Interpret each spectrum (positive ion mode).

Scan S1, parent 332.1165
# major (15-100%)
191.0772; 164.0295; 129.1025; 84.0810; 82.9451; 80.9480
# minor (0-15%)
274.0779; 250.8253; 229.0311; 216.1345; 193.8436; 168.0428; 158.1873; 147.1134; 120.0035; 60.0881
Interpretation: Fragments with one fitting formula: 129.1025 C6H13N2O+, 84.0810 C5H10N+. Formula: undetermined. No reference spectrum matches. Observed at 30 s.

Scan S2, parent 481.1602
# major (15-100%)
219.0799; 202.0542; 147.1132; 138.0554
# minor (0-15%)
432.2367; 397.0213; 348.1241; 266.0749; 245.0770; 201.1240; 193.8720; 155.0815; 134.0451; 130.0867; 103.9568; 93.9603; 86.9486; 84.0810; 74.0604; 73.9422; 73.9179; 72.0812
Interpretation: Fragments with one fitting formula: 155.0815 C7H11N2O2+, 147.1132 C6H15N2O2+, 138.0554 C7H8NO2+. Ranked ion formulas (unconfirmed): C17H29N4O10S+ 0.25. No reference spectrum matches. Observed at 34 s.

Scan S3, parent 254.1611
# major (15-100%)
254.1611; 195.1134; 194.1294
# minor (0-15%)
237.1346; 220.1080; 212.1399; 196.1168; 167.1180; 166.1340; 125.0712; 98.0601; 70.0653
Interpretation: [M+H]+ of C11H19N5O2; a weak lead is Verpacamide A, NC(N)=NCCCC1NC(=O)C2CCCN2C1=O or something close to it. Class: Carboxylic acids and derivatives. Observed at 44 s.
Fragment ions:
- 254.1611 = precursor
- 237.1346 = C11H17N4O2+ loss of NH3
- 195.1134 = C10H15N2O2+ loss of CH5N3
- 194.1294 = C10H16N3O+ loss of CH4N2O
- 167.1180 = C9H15N2O+ loss of C2H5N3O
- 166.1340 = C9H16N3+ loss of C2H4N2O2
- 125.0712 = C6H9N2O+ loss of C5H11N3O
- 98.0601 = C5H8NO+ loss of C6H12N4O
- 70.0653 = C4H8N+ loss of C7H12N4O2
Candidates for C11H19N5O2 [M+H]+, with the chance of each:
- Verpacamide A, NC(N)=NCCCC1NC(=O)C2CCCN2C1=O: 59%
- not listed: 41%

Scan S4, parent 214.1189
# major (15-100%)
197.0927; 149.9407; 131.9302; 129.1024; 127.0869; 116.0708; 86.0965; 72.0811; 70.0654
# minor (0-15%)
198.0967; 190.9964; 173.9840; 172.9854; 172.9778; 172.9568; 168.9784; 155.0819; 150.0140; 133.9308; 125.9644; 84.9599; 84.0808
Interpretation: Ion C9H16N3O3+, likely [M+H]+ of C9H15N3O3; structure open. Class: Carboxylic acids and derivatives. Observed at 56 s.
Fragment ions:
- 197.0927 = C9H13N2O3+ loss of NH3
- 155.0819 = C7H11N2O2+ loss of C2H5NO
- 129.1024 = C6H13N2O+ loss of C3H3NO2
- 127.0869 = C6H11N2O+ loss of C3H5NO2
- 116.0708 = C5H10NO2+ loss of C4H6N2O
- 86.0965 = C5H12N+ loss of C4H4N2O3
- 84.0808 = C5H10N+ loss of C4H6N2O3
- 72.0811 = C4H10N+ loss of C5H6N2O3
- 70.0654 = C4H8N+ loss of C5H8N2O3
Candidates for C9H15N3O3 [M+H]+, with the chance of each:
- 2-[(2S,5S)-3,6-dioxo-5-propan-2-ylpiperazin-2-yl]acetamide, CC(C)C1NC(=O)C(CC(N)=O)NC1=O (in silico): 12%
- not listed: 88%

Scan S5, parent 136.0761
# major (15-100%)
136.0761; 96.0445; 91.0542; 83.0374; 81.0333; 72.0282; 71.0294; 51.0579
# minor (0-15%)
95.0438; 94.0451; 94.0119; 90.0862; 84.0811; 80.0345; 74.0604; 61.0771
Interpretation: Composition C8H10NO+; not identified further. Observed at 58 s.

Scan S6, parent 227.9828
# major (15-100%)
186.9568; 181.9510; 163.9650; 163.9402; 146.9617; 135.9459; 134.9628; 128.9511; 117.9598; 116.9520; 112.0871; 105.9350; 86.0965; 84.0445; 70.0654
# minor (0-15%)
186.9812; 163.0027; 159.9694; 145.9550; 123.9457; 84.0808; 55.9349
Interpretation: Likely inorganic or metal-containing ion. Observed at 60 s.

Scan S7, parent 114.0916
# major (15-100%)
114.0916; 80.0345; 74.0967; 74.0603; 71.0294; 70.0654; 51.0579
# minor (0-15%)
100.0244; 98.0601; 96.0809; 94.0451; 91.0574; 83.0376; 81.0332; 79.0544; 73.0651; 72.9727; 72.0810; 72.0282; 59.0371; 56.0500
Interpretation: Ion C6H12NO+, likely [M+H]+ of C6H11NO; structure open. Observed at 66 s.
Fragment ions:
- 114.0916 = precursor
- 74.0603 = C3H8NO+ loss of C3H4
- 70.0654 = C4H8N+ loss of C2H4O
- 56.0500 = C3H6N+ loss of C3H6O

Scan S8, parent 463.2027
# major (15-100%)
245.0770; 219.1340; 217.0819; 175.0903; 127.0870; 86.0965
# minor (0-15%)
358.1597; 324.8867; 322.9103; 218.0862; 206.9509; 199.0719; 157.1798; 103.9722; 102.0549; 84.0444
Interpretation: Tentative composition C18H31N4O10+. This scan alone may not settle the call. Observed at 76 s.
Fragment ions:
- 245.0770 = C9H13N2O6+
- 219.1340 = C9H19N2O4+
- 217.0819 = C8H13N2O5+
- 199.0719 = C8H11N2O4+
- 127.0870 = C6H11N2O+
- 102.0549 = C4H8NO2+
- 86.0965 = C5H12N+
- 84.0444 = C4H6NO+

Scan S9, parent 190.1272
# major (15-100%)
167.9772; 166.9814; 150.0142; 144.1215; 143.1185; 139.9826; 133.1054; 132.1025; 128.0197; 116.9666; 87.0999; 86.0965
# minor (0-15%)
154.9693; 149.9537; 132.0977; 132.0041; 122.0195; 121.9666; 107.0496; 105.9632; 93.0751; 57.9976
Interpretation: Composition C8H17N2O3+; not identified further. What was isolated is the M+1 isotope of that ion. Observed at 77 s.

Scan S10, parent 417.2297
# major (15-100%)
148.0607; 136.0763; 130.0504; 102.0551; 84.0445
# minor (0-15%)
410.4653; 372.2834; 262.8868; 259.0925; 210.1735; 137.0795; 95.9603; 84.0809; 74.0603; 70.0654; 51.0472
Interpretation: Fragments with one fitting formula: 148.0607 C5H10NO4+, 136.0763 C8H10NO+, 130.0504 C5H8NO3+, 102.0551 C4H8NO2+, 84.0809 C5H10N+, 84.0445 C4H6NO+, 74.0603 C3H8NO+, 70.0654 C4H8N+. Formula: undetermined. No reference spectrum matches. Observed at 105 s.

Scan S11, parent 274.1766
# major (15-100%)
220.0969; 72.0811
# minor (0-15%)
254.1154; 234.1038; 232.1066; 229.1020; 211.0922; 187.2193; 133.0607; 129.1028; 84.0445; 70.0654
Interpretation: Composition C12H24N3O4+; not identified further. This scan alone may not settle the call. Some main peaks are unassigned, so the spectrum may be mixed. Observed at 133 s.

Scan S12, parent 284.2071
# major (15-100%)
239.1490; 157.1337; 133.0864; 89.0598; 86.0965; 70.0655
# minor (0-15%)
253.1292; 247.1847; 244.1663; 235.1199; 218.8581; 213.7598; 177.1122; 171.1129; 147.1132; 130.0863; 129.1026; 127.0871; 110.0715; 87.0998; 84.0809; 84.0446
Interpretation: Tentative composition C12H30NO6+. This spectrum alone may not be enough to confirm it. Observed at 141 s.
Fragment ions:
- 239.1490 = C10H23O6+ loss of C2H7N
- 133.0864 = C6H13O3+ loss of C6H17NO3
- 89.0598 = C4H9O2+ loss of C8H21NO4

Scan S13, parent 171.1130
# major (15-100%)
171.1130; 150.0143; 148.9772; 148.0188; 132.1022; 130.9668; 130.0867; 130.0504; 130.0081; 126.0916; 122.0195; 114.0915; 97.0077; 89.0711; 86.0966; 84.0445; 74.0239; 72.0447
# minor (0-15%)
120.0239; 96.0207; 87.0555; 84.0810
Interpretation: Composition C8H15N2O2+; not identified further. Observed at 142 s.
Fragment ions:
- 171.1130 = precursor
- 132.1022 = C6H14NO2+ loss of C2HN
- 130.0867 = C6H12NO2+ loss of C2H3N
- 126.0916 = C7H12NO+ loss of CH3NO
- 114.0915 = C6H12NO+ loss of C2H3NO
- 89.0711 = C3H9N2O+ loss of C5H6O
- 87.0555 = C3H7N2O+ loss of C5H8O
- 86.0966 = C5H12N+ loss of C3H3NO2
- 84.0810 = C5H10N+ loss of C3H5NO2
- 84.0445 = C4H6NO+ loss of C4H9NO
- 74.0239 = C2H4NO2+ loss of C6H11N
- 72.0447 = C3H6NO+ loss of C5H9NO

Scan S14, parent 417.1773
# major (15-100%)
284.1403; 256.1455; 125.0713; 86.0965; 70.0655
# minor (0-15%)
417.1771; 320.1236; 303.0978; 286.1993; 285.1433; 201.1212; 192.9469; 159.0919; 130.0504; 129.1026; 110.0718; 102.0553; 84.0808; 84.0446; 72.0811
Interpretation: Likely O=C(O)CC(NC(=O)C(Cc1c[nH]c2ccccc12)NC(=O)C1CCCN1)C(=O)O or a close isomer (C20H24N4O6, [M+H]+). Class: Peptidomimetics. Observed at 180 s.
Fragment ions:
- 417.1771 = precursor
- 303.0978 = C15H15N2O5+ loss of C5H10N2O
- 284.1403 = C16H18N3O2+ loss of C4H7NO4
- 256.1455 = C15H18N3O+ loss of C5H7NO5
- 159.0919 = C10H11N2+
- 129.1026 = C6H13N2O+
- 125.0713 = C6H9N2O+
- 110.0718 = C5H8N3+
- 86.0965 = C5H12N+
- 84.0808 = C5H10N+
- 72.0811 = C4H10N+
- 70.0655 = C4H8N+
Candidates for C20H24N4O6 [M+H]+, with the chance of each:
- O=C(O)CC(NC(=O)C(Cc1c[nH]c2ccccc12)NC(=O)C1CCCN1)C(=O)O: 71%
- not listed: 29%

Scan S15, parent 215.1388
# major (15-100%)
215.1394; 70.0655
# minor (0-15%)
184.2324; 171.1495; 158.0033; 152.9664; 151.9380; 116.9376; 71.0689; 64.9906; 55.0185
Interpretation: Ion C10H19N2O3+, likely [M+H]+ of C10H18N2O3; structure open. Class: Carboxylic acids and derivatives. Observed at 202 s.
Fragment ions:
- 215.1394 = precursor
- 171.1495 = C9H19N2O+ loss of CO2
- 70.0655 = C4H8N+ loss of C6H11NO3

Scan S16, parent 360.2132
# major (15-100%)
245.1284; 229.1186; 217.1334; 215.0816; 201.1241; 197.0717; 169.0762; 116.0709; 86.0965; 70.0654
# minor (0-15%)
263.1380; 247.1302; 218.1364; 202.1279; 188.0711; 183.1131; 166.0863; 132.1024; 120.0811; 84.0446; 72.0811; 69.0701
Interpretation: Ion C16H30N3O6+, likely [M+H]+ of C16H29N3O6; structure open. Observed at 226 s.
Fragment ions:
- 247.1302 = C10H19N2O5+ loss of C6H11NO
- 245.1284 = C14H17N2O2+ loss of C2H13NO4
- 229.1186 = C10H17N2O4+ loss of C6H13NO2
- 217.1334 = C13H17N2O+ loss of C3H13NO5
- 201.1241 = C9H17N2O3+ loss of C7H13NO3
- 197.0717 = C12H9N2O+ loss of C4H21NO5
- 188.0711 = C11H10NO2+ loss of C5H20N2O4
- 183.1131 = C9H15N2O2+ loss of C7H15NO4
- 169.0762 = C11H9N2+ loss of C5H21NO6
- 166.0863 = C9H12NO2+ loss of C7H18N2O4
- 132.1024 = C6H14NO2+
- 120.0811 = C8H10N+
- 116.0709 = C5H10NO2+
- 86.0965 = C5H12N+
- 84.0446 = C4H6NO+
- 72.0811 = C4H10N+
- 70.0654 = C4H8N+

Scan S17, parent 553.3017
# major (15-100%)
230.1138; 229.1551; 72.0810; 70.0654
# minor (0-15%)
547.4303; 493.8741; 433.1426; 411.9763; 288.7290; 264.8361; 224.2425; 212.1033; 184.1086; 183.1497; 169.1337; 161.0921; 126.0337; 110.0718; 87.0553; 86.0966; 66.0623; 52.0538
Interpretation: Fragments with one fitting formula: 169.1337 C9H17N2O+, 86.0966 C5H12N+, 72.0810 C4H10N+, 70.0654 C4H8N+. Formula: undetermined. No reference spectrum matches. Observed at 230 s.

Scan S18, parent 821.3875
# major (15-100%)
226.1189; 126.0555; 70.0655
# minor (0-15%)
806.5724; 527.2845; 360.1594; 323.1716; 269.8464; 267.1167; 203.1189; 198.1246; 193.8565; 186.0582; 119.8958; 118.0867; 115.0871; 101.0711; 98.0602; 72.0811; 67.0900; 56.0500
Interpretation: Fragments with one fitting formula: 126.0555 C6H8NO2+, 118.0867 C5H12NO2+, 115.0871 C5H11N2O+, 101.0711 C4H9N2O+, 98.0602 C5H8NO+, 72.0811 C4H10N+, 70.0655 C4H8N+. Formula: undetermined. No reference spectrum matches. Observed at 251 s.

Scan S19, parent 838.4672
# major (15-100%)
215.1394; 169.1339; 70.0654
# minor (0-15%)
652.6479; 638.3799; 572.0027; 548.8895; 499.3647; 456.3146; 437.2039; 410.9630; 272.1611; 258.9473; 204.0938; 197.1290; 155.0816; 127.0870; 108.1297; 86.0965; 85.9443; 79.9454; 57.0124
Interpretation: Ion C38H64N9O12+, likely [M+NH4]+ of C38H60N8O12; structure open. Observed at 287 s.
Fragment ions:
- 456.3146 = C17H42N7O7+
- 272.1611 = C12H22N3O4+
- 215.1394 = C10H19N2O3+
- 197.1290 = C10H17N2O2+
- 169.1339 = C9H17N2O+
- 155.0816 = C7H11N2O2+
- 127.0870 = C6H11N2O+
- 86.0965 = C5H12N+
- 70.0654 = C4H8N+
Candidates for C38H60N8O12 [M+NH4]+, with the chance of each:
- CC(C)CC(NC(=O)C(NC(=O)C1CCCN1C(=O)C(CCC(=O)O)NC(=O)C1CCC(=O)N1)C(C)C)C(=O)NCC(=O)N1CCCC1C(=O)NC(C(=O)O)C(C)C (in silico): 21%
- not listed: 79%

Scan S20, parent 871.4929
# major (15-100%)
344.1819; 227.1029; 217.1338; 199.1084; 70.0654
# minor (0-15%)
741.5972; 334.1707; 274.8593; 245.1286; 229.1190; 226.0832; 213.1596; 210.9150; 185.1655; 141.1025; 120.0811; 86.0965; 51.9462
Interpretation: Ion C43H67N8O11+, likely [M+H]+ of C43H66N8O11; structure open. Observed at 301 s.
Fragment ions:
- 344.1819 = C15H26N3O6+
- 245.1286 = C14H17N2O2+
- 229.1190 = C10H17N2O4+
- 227.1029 = C10H15N2O4+
- 217.1338 = C13H17N2O+
- 213.1596 = C11H21N2O2+
- 199.1084 = C9H15N2O3+
- 185.1655 = C10H21N2O+
- 141.1025 = C7H13N2O+
- 120.0811 = C8H10N+
- 86.0965 = C5H12N+
- 70.0654 = C4H8N+

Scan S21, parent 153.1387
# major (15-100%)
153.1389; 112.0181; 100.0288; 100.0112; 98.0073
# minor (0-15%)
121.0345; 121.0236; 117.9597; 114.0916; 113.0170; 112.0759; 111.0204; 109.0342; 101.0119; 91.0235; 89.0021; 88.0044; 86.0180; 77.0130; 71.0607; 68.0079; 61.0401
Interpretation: Fragments with one fitting formula: 71.0607 C3H7N2+. Formula: undetermined. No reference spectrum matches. Observed at 307 s.

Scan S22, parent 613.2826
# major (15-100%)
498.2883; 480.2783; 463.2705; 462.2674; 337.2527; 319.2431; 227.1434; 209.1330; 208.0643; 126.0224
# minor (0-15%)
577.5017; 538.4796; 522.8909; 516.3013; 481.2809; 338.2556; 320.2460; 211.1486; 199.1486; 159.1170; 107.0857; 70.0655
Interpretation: Composition C26H49N2O10S2+; not identified further. Class: Steroids and steroid derivatives. Observed at 332 s.
Fragment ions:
- 516.3013 = C26H46NO7S+ loss of H3NO3S
- 319.2431 = C24H31+
- 227.1434 = C16H19O+
- 211.1486 = C16H19+
- 208.0643 = C7H14NO4S+
- 199.1486 = C15H19+
- 159.1170 = C12H15+
- 126.0224 = C2H8NO3S+
- 107.0857 = C8H11+
- 70.0655 = C4H8N+

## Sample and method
Species: Staphylococcus aureus
Acquired on: Q Exactive
Preparation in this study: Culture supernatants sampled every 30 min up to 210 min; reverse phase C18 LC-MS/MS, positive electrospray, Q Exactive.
Sample: method: C18 reverse phase, positive mode, Q Exactive; material: culture supernatant; medium: cation-adjusted Mueller-Hinton broth; time: 210 min
Study: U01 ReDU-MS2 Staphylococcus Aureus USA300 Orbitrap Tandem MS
